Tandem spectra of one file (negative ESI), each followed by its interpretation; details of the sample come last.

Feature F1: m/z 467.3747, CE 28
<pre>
59.0141 <5> C2H3O2-
87.0087 <10> C3H3O3-
213.0226 <6>
381.3389 <6> C24H45O3- (C4H6O2 lost)
405.3738 <9> C27H49O2- (CH2O3 lost)
421.3718 <10>
423.3864 <6> C27H51O3- (CO2 lost)
431.3513 <5>
449.3628 <9> C28H49O4- (H2O lost)
467.3729 <100> C28H51O5- (precursor)
</pre>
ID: Ion formula C28H51O5-; adduct and structure open. (p = 0.99). Retention 6.2 min.

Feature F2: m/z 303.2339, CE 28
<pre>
57.0348 <3> C3H5O-
59.0141 <7> C2H3O2-
73.0287 <3> C3H5O2-
87.0088 <7>
113.0608 <3> C6H9O2-
239.0920 <2>
259.2433 <8> C19H31- (CO2 lost)
300.9443 <2>
300.9845 <3>
303.2339 <100> C20H31O2- (precursor)
</pre>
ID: Likely formula C20H32O2 ([M-H]-, ion C20H31O2-). (p = 0.85). Retention 6.6 min.

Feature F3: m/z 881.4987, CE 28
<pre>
78.9587 <7> O3P-
83.0501 <29> C5H7O-
127.0404 <6> C6H7O3-
133.1026 <5> C10H13-
152.9961 <14> C3H6O5P-
281.2254 <6> C14H34O3P-
283.2367 <11>
327.2335 <26> C22H31O2-
343.2287 <15> C22H31O3-
881.4991 <100> C50H74O11P- (precursor)
</pre>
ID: Ion formula probably C50H74O11P-. Retention 6.7 min.

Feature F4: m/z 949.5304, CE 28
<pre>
78.9587 <13> O3P-
83.0501 <3> C5H7O-
96.9699 <3> H2O4P-
152.9961 <8> C3H6O5P-
241.0122 <30> C6H10O8P-
259.0209 <2>
283.2647 <22> C18H35O2-
367.2129 <4> C20H31O6-
599.3212 <2> C27H52O12P-
949.5308 <100> C47H82O17P- (precursor)
</pre>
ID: [M-H]- of C47H83O17P; a weak lead is CCC=CCC(O)C=CC1OC(O)CC(O)C1CC=CCCCC(=O)OC(COC(=O)CCCCCCCCCCCCCCCCC)COP(=O)(O)OC1C(O)C(O)C(O)C(O)C1O or something close to it. (p = 0.59). Retention 6.7 min.

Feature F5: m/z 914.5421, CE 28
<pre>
78.9587 <18> O3P-
152.9960 <19> C3H6O5P-
255.2333 <80> C16H31O2-
281.2485 <8> C18H33O2-
283.2652 <19> C18H35O2-
391.2150 <11>
480.3097 <15> C23H47NO7P-
854.5214 <100> C45H77NO12P- (C2H4O2 lost)
855.5247 <16>
868.5327 <8> C46H79NO12P- (CH2O2 lost)
</pre>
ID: Tentatively the lipid PC 38:6;O4 (C46H80NO12P, [M+HCOO]-). (p = 0.54). Retention 6.2 min.

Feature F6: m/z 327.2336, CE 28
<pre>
57.0348 <5> C3H5O-
59.0141 <27> C2H3O2-
73.0289 <5> C3H5O2-
87.0090 <5>
229.1962 <9> C17H25- (C5H6O2 lost)
281.2485 <5>
283.2431 <46> C21H31- (CO2 lost)
300.9630 <3>
309.2463 <7>
327.2330 <100> C22H31O2- (precursor)
</pre>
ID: Likely the lipid FA 22:6 (C22H32O2, [M-H]-). (p = 0.70). Retention 6.4 min.

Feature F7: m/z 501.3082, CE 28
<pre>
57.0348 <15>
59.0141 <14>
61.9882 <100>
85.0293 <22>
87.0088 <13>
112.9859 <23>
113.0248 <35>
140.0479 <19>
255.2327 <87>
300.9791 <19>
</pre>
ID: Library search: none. No confident formula. Fragments with one fitting formula: 113.0248 C5H5O3-, 87.0088 C3H3O3-, 85.0293 C4H5O2-, 59.0141 C2H3O2-, 57.0348 C3H5O-. Commonly read as 113.0248 (hexuronic acid or hexose fragment), though other structures fit. Retention 6.7 min.

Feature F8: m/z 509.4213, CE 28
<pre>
59.0142 <3> C2H3O2-
73.0288 <3> C3H5O2-
224.0697 <4>
283.2646 <14> C18H35O2-
284.2684 <31>
419.4261 <3> C29H55O- (C2H2O4 lost)
447.4221 <16> C30H55O2- (CH2O3 lost)
463.4197 <4>
491.4118 <16> C31H55O4- (H2O lost)
509.4223 <100> C31H57O5- (precursor)
</pre>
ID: Ion formula C31H57O5-; adduct and structure open. A better scan would help confirm this. (p = 0.95). Retention 6.4 min.

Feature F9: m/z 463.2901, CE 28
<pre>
57.0347 <1>
61.9882 <2>
78.9589 <1>
87.0089 <1>
96.9604 <53> HO4S-
101.0247 <1>
255.2339 <1>
281.2493 <9> C18H33O2-
300.9637 <2>
463.2895 <100> C27H43O4S- (precursor)
</pre>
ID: Ion formula probably C27H43O4S-. (p = 0.50). Retention 6.6 min.

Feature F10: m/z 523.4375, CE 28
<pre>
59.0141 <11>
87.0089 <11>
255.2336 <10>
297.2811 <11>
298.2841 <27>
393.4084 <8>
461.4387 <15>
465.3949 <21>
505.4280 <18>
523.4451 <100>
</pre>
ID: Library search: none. No confident formula. Precursor loses H2O to 505.4280. Fragments with one fitting formula: 87.0089 C3H3O3-, 59.0141 C2H3O2-. Retention 6.7 min.

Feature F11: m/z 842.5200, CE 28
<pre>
61.9881 <13>
78.9587 <14> O3P-
152.9961 <10> C3H6O5P-
255.2333 <94> C16H31O2-
256.2367 <8>
283.2650 <14> C18H35O2-
300.9482 <8>
319.1920 <15> C19H27O4-
782.4996 <100> C42H73NO10P- (C2H4O2 lost)
783.5042 <15>
</pre>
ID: Ion formula probably C44H77NO12P-. (p = 0.63). Retention 6.7 min.

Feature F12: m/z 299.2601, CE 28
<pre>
59.0141 <89> C2H3O2-
212.9467 <2>
299.2598 <100> C18H35O3- (precursor)
</pre>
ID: Ion formula C18H35O3-; adduct and structure open. Likely class: Fatty Acyls. A better scan would help confirm this. (p = 0.98). Retention 6.7 min.

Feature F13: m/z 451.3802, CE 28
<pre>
57.0350 <4> C3H5O-
59.0142 <4> C2H3O2-
61.9884 <4>
73.0291 <2> C3H5O2-
255.2340 <14> C16H31O2-
389.3834 <2>
407.3936 <18>
409.3710 <6> C26H49O3- (C2H2O lost)
433.3691 <9> C28H49O3- (H2O lost)
451.3813 <100> C28H51O4- (precursor)
</pre>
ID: Ion formula C28H51O4-; adduct and structure open. (p = 0.97). Retention 6.2 min.

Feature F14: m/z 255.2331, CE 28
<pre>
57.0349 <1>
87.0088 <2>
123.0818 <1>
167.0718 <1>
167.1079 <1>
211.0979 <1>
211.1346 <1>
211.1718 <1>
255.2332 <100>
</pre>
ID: Likely formula C16H32O2 ([M-H]-, ion C16H31O2-). Retention 6.8 min.

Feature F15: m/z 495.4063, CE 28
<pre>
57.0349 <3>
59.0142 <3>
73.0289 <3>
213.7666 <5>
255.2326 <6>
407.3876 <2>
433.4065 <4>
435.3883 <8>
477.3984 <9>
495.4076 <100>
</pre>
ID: Ion formula C30H55O5-; adduct and structure open. Retention 6.1 min.

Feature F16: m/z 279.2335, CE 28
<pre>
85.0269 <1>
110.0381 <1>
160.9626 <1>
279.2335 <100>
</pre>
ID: Ion formula probably C18H31O2-. May be an in-source fragment. Retention 6.8 min.

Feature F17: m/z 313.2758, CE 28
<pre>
59.0141 <79> C2H3O2-
73.0287 <6> C3H5O2-
75.0083 <6> C2H3O3-
87.0087 <4> C3H3O3-
214.1896 <2>
214.2129 <3>
255.1960 <3> C15H27O3- (C4H10 lost)
267.2684 <2>
300.9589 <2>
313.2750 <100> C19H37O3- (precursor)
</pre>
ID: Ion formula C19H37O3-; adduct and structure open. A better scan would help confirm this. (p = 0.97). Retention 6.2 min.

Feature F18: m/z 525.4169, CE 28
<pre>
57.0346 <4> C3H5O-
59.0140 <5> C2H3O2-
87.0088 <4> C3H3O3-
112.9856 <4>
423.3836 <4> C27H51O3-
439.3794 <11> C27H51O4- (C4H6O2 lost)
463.4164 <5> C30H55O3- (CH2O3 lost)
479.4109 <5> C30H55O4- (CH2O2 lost)
507.4027 <7>
525.4166 <100> C31H57O6- (precursor)
</pre>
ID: Ion formula probably C31H57O6-. (p = 0.83). Retention 6.2 min.

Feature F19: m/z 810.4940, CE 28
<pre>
59.0140 <5> C2H3O2-
61.9881 <7>
78.9587 <10> O3P-
140.0124 <10> C2H7NO4P-
196.0383 <11> C5H11NO5P-
255.2332 <84> C16H31O2-
256.2369 <6>
281.2498 <9> C18H33O2-
375.2180 <12> C22H31O5-
810.4930 <100> C43H73NO11P- (precursor)
</pre>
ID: Tentatively the lipid PE 38:6;O3 (C43H74NO11P, [M-H]-). (p = 0.53). Retention 6.7 min.

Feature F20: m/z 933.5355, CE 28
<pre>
78.9588 <13> O3P-
96.9700 <4> H2O4P-
139.1128 <3> C9H15O-
152.9963 <8> C3H6O5P-
223.0019 <3> C6H8O7P-
241.0121 <32> C6H10O8P-
259.0222 <3> C6H12O9P-
283.2647 <29> C18H35O2-
351.2182 <12> C20H31O5-
933.5348 <100> C47H82O16P- (precursor)
</pre>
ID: Likely the lipid PI 38:4;O3 (C47H83O16P, [M-H]-). (p = 0.81). Retention 6.7 min.

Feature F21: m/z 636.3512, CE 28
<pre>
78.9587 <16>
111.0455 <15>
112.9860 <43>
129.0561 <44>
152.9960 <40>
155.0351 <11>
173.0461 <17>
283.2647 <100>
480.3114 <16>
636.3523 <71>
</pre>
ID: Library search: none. No confident formula. Fragments with one fitting formula: 129.0561 C6H9O3-, 111.0455 C6H7O2-. Retention 6.2 min.

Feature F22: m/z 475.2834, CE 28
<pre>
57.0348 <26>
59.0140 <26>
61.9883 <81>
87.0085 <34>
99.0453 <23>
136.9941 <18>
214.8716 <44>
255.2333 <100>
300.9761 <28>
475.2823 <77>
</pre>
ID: Ion formula probably C25H44ClO6-. This ion alone may not settle the call. Retention 6.6 min.

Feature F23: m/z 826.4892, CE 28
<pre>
61.9882 <8>
78.9588 <13> O3P-
140.0123 <11> C2H7NO4P-
196.0387 <11> C5H11NO5P-
255.2332 <93> C16H31O2-
256.2357 <9>
281.2490 <8> C18H33O2-
391.2137 <9> C22H31O6-
452.2823 <9> C28H38NO4-
826.4862 <100> C43H73NO12P- (precursor)
</pre>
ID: Tentatively the lipid PE 38:6;O4 (C43H74NO12P, [M-H]-). (p = 0.53). Retention 6.2 min.

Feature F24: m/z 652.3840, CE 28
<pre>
61.9883 <9>
95.0506 <20> C6H7O-
101.0247 <30> C4H5O3-
139.0407 <19> C7H7O3-
196.0388 <10> C5H11NO5P-
255.2326 <12> C16H31O2-
283.2648 <100> C18H35O2-
480.3102 <21> C23H47NO7P-
592.3664 <13>
652.3838 <65> C31H59NO11P- (precursor)
</pre>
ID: Tentatively the lipid PC 22:1;O (C30H58NO9P, [M+HCOO]-). A better scan would help confirm this. (p = 0.60). Retention 6.5 min.

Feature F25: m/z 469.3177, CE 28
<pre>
57.0348 <20> C3H5O-
59.0141 <56> C2H3O2-
73.0288 <14> C3H5O2-
87.0088 <26> C3H3O3-
255.2334 <100> C16H31O2-
300.9673 <21>
383.3445 <15>
407.3902 <30>
423.3853 <47>
451.3808 <39>
</pre>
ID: Ion formula probably C26H45O7-. This ion alone may not settle the call. (p = 0.84). Retention 6.7 min.

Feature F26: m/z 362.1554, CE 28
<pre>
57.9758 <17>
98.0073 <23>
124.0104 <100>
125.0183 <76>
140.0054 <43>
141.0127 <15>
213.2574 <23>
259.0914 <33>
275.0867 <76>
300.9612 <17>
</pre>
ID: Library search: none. Tentative formulas, best first: C18H24N3O3S- 0.85. Under C18H24N3O3S-: fragment formulas: 275.0867 C14H15N2O2S-, 259.0914 C14H15N2OS-, 141.0127 C5H5N2OS-, 125.0183 C5H5N2S-, 98.0073 C4H4NS-, 57.9758 CNS-. Retention 6.2 min.

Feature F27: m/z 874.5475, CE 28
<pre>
78.9587 <16> O3P-
152.9961 <15> C3H6O5P-
224.0698 <7> C7H15NO5P-
255.2332 <79> C16H31O2-
256.2372 <6>
283.2648 <21> C18H35O2-
351.2182 <26> C20H31O5-
480.3106 <9> C23H47NO7P-
814.5251 <100> C43H77NO11P- (C2H4O2 lost)
815.5312 <19>
</pre>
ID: Ion formula probably C45H81NO13P-. (p = 0.63). Retention 6.6 min.

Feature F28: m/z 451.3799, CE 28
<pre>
57.0349 <2> C3H5O-
59.0141 <10> C2H3O2-
214.0789 <3>
255.2334 <6> C16H31O2-
283.2649 <4> C18H35O2-
389.3812 <7>
407.3955 <13>
409.3719 <5>
433.3701 <9> C28H49O3- (H2O lost)
451.3813 <100> C28H51O4- (precursor)
</pre>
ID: Likely formula C28H52O4 ([M-H]-, ion C28H51O4-). (p = 0.93). Retention 6.3 min.

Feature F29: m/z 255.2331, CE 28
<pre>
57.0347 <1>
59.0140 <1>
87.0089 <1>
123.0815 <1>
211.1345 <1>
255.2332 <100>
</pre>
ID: Likely formula C16H32O2 ([M-H]-, ion C16H31O2-). Retention 6.6 min.

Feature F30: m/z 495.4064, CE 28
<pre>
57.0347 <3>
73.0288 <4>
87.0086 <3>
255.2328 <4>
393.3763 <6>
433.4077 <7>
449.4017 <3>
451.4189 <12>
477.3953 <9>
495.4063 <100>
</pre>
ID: Ion formula C30H55O5-; adduct and structure open. Retention 6.2 min.

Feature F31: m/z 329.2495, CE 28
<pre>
57.0349 <3> C3H5O-
59.0141 <15> C2H3O2-
73.0289 <2> C3H5O2-
87.0089 <6>
97.0663 <2> C6H9O-
143.0711 <3>
231.2119 <3> C17H27- (C5H6O2 lost)
285.2592 <25> C21H33- (CO2 lost)
300.9762 <4>
329.2491 <100> C22H33O2- (precursor)
</pre>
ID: Ion formula probably C22H33O2-. May be an in-source fragment. (p = 0.58). Retention 6.6 min.

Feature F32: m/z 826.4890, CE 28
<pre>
61.9881 <9>
78.9589 <13> O3P-
140.0122 <10> C2H7NO4P-
196.0385 <10> C5H11NO5P-
255.2335 <88> C16H31O2-
256.2358 <8>
283.2645 <15> C18H35O2-
391.2151 <13>
452.2798 <9>
826.4871 <100> C43H73NO12P- (precursor)
</pre>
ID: Tentatively the lipid PE 38:6;O4 (C43H74NO12P, [M-H]-). (p = 0.52). Retention 6.1 min.

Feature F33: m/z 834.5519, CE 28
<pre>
78.9586 <6> O3P-
139.1133 <13> C9H15O-
168.0433 <7> C4H11NO4P-
171.1030 <16> C9H15O3-
255.2333 <76> C16H31O2-
293.2131 <22> C18H29O3-
311.2238 <82> C18H31O4-
774.5305 <100> C41H77NO10P- (C2H4O2 lost)
775.5347 <16>
834.5475 <19> C43H81NO12P- (precursor)
</pre>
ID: Likely the lipid PC 34:2;O2 (C42H80NO10P, [M+HCOO]-). (p = 0.90). Retention 6.8 min.

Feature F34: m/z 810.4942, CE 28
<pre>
78.9586 <6> O3P-
140.0117 <9>
196.0384 <11>
212.9529 <11>
255.2333 <70> C16H31O2-
256.2366 <6>
295.2075 <7> C21H27O-
339.1974 <24> C22H27O3-
452.2786 <6>
810.4921 <100> C41H74NNaO11P- (precursor)
</pre>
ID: Ion formula probably C41H74NNaO11P-. Retention 6.3 min.

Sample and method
Sample origin: Mus musculus
Acquired on: Thermo Q Exactive HF hybrid Orbitrap
Preparation in this study: Liver homogenised in PBS, SPLASH internal standards, Bligh-Dyer extraction, resuspended in methanol:chloroform 9:1; Vanquish UHPLC with Q Exactive HF, data-dependent acquisition, positive and negative ESI.
Medium: standard chow diet
Material: liver
Title: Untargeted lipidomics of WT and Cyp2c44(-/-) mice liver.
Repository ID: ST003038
